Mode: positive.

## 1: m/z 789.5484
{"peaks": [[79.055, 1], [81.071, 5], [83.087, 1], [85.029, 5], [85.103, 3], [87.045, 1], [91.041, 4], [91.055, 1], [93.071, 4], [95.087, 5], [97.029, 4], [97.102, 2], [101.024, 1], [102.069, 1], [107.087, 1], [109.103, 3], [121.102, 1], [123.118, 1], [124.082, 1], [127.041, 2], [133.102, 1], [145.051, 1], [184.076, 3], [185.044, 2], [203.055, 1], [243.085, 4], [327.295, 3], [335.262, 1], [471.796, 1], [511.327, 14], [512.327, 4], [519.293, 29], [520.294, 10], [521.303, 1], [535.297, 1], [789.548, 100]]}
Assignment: Fragments with one fitting formula: 97.029 C5H5O2+, 85.029 C4H5O2+. Elutes at 426 s.

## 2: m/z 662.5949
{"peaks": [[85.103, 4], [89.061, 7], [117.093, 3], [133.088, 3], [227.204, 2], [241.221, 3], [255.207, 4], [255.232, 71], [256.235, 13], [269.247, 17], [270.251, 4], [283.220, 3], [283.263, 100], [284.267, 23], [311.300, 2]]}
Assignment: Candidate ion formulas, none certain: C38H80NO7+ 0.41. Elutes at 426 s.

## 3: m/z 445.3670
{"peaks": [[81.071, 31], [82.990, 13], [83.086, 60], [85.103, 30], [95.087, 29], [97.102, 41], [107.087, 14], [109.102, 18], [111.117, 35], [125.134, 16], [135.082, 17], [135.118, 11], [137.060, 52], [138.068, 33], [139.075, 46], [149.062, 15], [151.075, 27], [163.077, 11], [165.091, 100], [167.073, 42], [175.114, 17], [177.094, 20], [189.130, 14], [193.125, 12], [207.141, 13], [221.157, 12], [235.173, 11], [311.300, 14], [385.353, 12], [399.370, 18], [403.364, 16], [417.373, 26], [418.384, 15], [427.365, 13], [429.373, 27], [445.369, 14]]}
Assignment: Tentative composition C29H49O3+. A better scan would help confirm this. Elutes at 428 s.
Assigned peaks: 81.071 = C6H9+; 83.086 = C6H11+; 97.102 = C7H13+; 109.102 = C8H13+; 111.117 = C8H15+; 137.060 = C8H9O2+; 138.068 = C8H10O2+•; 139.075 = C8H11O2+; 151.075 = C9H11O2+; 165.091 = C10H13O2+; 417.373 = C28H49O2+ loss of CO; 445.369 = precursor

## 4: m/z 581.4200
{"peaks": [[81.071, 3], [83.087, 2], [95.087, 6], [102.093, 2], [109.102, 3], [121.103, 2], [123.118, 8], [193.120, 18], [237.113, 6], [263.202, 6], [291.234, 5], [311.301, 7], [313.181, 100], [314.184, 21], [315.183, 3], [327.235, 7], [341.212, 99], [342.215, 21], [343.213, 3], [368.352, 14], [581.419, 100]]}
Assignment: Tentative composition C37H57O5+. A better scan would help confirm this. Elutes at 429 s.
Assigned peaks: 237.113 = C13H17O4+; 263.202 = C17H27O2+; 291.234 = C19H31O2+; 313.181 = C20H25O3+; 341.212 = C22H29O3+; 581.419 = precursor

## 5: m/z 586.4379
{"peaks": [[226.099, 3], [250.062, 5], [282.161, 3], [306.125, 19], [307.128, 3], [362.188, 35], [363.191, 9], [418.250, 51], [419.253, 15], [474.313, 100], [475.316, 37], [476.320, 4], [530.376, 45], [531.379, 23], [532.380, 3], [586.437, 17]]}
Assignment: C36H61NO3P+; most likely C36H60NO3P as [M+H]+. No structure assigned. Elutes at 429 s.
Assigned peaks: 250.062 = C12H13NO3P+; 306.125 = C16H21NO3P+; 362.188 = C20H29NO3P+; 418.250 = C24H37NO3P+; 474.313 = C28H45NO3P+; 530.376 = C32H53NO3P+ loss of C4H8; 586.437 = precursor
Ranked candidates for C36H60NO3P [M+H]+: CCCCN(CCCC)P(=O)(Oc1ccc(C(C)(C)C)cc1C(C)(C)C)Oc1ccc(C(C)(C)C)cc1C(C)(C)C (in silico) 0.11; CC(C)(C)c1cc(C(C)(C)C)c(OP(N)(=O)Oc2c(C(C)(C)C)cc(C(C)(C)C)cc2C(C)(C)C)c(C(C)(C)C)c1 (in silico) 0.03; other 0.86

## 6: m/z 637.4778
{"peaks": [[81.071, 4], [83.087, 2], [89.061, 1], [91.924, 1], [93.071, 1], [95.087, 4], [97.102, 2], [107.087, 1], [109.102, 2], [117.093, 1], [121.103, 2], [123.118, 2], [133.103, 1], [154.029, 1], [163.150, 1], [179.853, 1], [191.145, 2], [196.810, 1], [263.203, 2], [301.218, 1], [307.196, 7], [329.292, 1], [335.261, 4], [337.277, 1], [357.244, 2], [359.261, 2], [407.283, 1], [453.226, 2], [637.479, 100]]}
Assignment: Tentative composition C39H66NaO5+. A better scan would help confirm this. Elutes at 430 s.

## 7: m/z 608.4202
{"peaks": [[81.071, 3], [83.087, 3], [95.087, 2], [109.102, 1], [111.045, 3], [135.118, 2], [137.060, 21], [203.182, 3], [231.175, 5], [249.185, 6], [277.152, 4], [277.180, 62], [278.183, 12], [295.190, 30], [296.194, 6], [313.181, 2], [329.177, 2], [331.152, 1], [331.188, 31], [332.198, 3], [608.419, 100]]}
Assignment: Tentative composition C36H60NNaO3P+. This ion alone may not settle the call. Elutes at 431 s.

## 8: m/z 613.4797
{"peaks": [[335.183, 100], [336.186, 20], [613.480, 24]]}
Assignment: Tentative composition C37H66NaO5+. This ion alone may not settle the call. Elutes at 434 s.
Assigned peaks: 335.183 = C17H28NaO5+; 613.480 = precursor

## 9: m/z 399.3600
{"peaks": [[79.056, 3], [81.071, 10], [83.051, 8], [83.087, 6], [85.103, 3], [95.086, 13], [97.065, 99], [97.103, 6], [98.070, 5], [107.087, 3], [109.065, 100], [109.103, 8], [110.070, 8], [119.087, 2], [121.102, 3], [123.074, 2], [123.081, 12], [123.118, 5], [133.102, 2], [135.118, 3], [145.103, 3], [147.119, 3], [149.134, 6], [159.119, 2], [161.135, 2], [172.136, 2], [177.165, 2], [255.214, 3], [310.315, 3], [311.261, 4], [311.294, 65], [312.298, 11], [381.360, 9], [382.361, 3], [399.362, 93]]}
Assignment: Tentative composition C28H47O+. This spectrum alone may not be enough to confirm it. Elutes at 435 s.
Assigned peaks: 95.086 = C7H11+; 97.065 = C6H9O+; 109.065 = C7H9O+; 123.081 = C8H11O+; 399.362 = precursor
Ranked candidates for C28H46O [M+H]+: campest-4-en-3-one, CC(C)C(C)CCC(C)C1CCC2C3CCC4=CC(=O)CCC4(C)C3CCC12C 0.26; CCC(C)CCCC(C)C1CCC2C3CCC4=CC(=O)CCC4(C)C3CCC12C 0.05; other 0.69

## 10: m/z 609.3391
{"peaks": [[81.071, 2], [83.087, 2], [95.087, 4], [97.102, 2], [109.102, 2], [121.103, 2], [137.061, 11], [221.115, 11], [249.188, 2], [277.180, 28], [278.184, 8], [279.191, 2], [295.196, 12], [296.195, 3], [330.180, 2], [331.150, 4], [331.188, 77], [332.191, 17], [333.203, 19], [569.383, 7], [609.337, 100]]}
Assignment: Tentative composition C34H50NaO8+. A better scan would help confirm this. Elutes at 436 s.
Assigned peaks: 221.115 = C11H18NaO3+; 277.180 = C17H25O3+; 331.150 = C26H19+; 331.188 = C18H28NaO4+; 333.203 = C18H30NaO4+; 609.337 = precursor

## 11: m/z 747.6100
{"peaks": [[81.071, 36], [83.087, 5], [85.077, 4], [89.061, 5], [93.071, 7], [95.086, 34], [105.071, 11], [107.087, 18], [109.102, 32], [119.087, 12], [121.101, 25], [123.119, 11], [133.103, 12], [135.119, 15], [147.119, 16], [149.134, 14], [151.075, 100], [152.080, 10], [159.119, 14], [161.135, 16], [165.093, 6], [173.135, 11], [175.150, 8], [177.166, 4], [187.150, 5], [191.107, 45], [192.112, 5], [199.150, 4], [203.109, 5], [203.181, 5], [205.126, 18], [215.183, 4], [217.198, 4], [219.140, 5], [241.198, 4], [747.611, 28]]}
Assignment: Fragments with one fitting formula: 121.101 C9H13+, 109.102 C8H13+, 95.086 C7H11+, 93.071 C7H9+, 81.071 C6H9+. Elutes at 437 s.

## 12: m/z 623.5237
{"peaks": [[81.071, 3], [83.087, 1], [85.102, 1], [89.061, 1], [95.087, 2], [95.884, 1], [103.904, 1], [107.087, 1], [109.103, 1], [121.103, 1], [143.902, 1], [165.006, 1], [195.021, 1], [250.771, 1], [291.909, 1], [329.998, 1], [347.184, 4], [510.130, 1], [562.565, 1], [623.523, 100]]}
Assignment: Tentative composition C38H71O6+. Elutes at 437 s.

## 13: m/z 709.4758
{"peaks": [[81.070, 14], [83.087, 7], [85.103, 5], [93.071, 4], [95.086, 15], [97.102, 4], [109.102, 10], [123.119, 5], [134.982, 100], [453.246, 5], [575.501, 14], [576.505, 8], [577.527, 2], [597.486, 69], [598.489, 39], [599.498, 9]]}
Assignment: [M+Na]+ of C38H71O8P; a weak lead is CCCCCC=CCC=CCCCCCCCCCC(=O)OC(COC(=O)CCCCCCCCCCCCC)COP(=O)(O)OC or something close to it. Elutes at 439 s.
Assigned peaks: 81.070 = C6H9+; 95.086 = C7H11+; 109.102 = C8H13+; 134.982 = CH5NaO4P+
Ranked candidates for C38H71O8P [M+Na]+: CCCCCC=CCC=CCCCCCCCC(=O)OC(COC(=O)CCCCCCCCCCCCCCC)COP(=O)(O)OC 0.21; CCCC=CCC=CCCCCCCCC(=O)OC(COC(=O)CCCCCCCCCCCCCCCCC)COP(=O)(O)OC 0.04; CCCCCC=CCC=CCCCCCCCCCC(=O)OC(COC(=O)CCCCCCCCCCCCC)COP(=O)(O)OC 0.03; CCCCCCC=CCC=CCCCCCCCC(=O)OC(COC(=O)CCCCCCCCCCCCCC)COP(=O)(O)OC 0.03; other 0.69

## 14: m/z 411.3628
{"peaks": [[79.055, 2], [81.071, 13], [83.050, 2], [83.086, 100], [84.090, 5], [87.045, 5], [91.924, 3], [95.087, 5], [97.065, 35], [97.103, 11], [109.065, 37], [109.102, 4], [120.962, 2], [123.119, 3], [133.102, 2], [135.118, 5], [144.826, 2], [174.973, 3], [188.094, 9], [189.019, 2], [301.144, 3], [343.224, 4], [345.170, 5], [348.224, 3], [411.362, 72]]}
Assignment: C29H47O+; most likely C29H46O as [M+H]+. No structure assigned. A better scan would help confirm this. Elutes at 440 s.
Assigned peaks: 83.086 = C6H11+; 95.087 = C7H11+; 97.065 = C6H9O+; 109.065 = C7H9O+; 135.118 = C10H15+; 411.362 = precursor
Ranked candidates for C29H46O [M+H]+: Stigmasta-4,6-dien-3-one, CCC(CCC(C)C1CCC2C3C=CC4=CC(=O)CCC4(C)C3CCC12C)C(C)C 0.36; Stigmasta-3,5-dien-7-one, CCC(CCC(C)C1CCC2C3C(=O)C=C4C=CCCC4(C)C3CCC12C)C(C)C 0.06; CCC(CCC(C)C1CCC2C3CC(=O)C4=CC=CCC4(C)C3CCC12C)C(C)C 0.03; other 0.55

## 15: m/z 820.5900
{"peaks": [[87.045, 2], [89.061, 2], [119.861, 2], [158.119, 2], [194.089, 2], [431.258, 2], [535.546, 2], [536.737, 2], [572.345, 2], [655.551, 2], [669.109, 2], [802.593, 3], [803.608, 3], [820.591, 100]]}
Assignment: Tentative composition C45H83NNaO10+. This ion alone may not settle the call. Elutes at 443 s.

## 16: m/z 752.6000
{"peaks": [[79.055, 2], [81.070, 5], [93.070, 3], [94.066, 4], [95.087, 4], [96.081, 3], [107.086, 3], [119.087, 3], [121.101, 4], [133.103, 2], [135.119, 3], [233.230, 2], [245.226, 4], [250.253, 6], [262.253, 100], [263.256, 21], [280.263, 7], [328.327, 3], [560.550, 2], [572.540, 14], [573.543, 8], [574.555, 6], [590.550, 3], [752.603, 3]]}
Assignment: Tentatively the lipid HexCer 38:3;O2 (C44H81NO8, [M+H]+). Elutes at 447 s.
Assigned peaks: 81.070 = C6H9+; 94.066 = C6H8N+; 121.101 = C9H13+; 250.253 = C17H32N+; 262.253 = C18H32N+; 280.263 = C18H34NO+; 572.540 = C38H70NO2+; 573.543 = C42H69+; 574.555 = C38H72NO2+; 752.603 = precursor

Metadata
Source: Zea mays
Instrument: Q-Exactive
Method: Q-Exactive LC-MS/MS
Health: infected
Study: 3D-Maize I
